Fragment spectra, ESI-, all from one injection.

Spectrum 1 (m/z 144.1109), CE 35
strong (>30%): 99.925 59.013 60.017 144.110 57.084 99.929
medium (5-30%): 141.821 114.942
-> Ion formula C8H15O2-; adduct and structure open. What was isolated is the M+1 isotope of that ion. RT = 0.8 min

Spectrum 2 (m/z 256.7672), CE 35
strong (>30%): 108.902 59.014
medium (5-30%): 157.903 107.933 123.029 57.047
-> Reads as inorganic or metal-containing ion. This scan alone may not settle the call. The spectrum may be mixed. RT = 0.8 min

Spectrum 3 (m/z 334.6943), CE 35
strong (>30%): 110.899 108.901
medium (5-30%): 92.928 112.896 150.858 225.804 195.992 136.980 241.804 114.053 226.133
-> Reads as inorganic or metal-containing ion. RT = 0.8 min

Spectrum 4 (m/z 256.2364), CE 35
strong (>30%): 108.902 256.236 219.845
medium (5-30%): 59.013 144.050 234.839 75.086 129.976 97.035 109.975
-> Ion formula C16H31O2-; adduct and structure open. What was isolated is the M+1 isotope of that ion. The spectrum may be mixed. RT = 0.8 min

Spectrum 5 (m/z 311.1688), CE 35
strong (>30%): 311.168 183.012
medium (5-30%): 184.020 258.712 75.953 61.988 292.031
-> Best ion formula, uncertain: C17H27O3S-. RT = 0.8 min.
Fragment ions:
183.012: C8H7O3S-
184.020: C8H8O3S-•
311.168: C17H27O3S- (precursor)

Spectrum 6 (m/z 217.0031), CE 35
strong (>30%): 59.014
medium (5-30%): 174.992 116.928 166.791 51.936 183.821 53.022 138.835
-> Losses from the precursor: C2H2O to 174.992. Tentative formulas, best first: C4H11O6P2- 0.14. RT = 0.8 min

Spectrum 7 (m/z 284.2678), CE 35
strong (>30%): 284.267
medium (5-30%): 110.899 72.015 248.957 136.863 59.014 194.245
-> Best ion formula, uncertain: C18H35O2-. What was isolated is the M+1 isotope of that ion. RT = 0.8 min

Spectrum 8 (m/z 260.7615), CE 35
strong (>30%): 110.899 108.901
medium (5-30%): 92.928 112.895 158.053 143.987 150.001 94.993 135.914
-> Reads as inorganic or metal-containing ion. This scan alone may not settle the call. RT = 0.8 min

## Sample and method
Source: Vibrio cholerae
Mass spectrometer: Thermo Fusion Orbitrap
Sample metadata: material: bacterial cells; strain: N16961 background; method: hilic neg
Study: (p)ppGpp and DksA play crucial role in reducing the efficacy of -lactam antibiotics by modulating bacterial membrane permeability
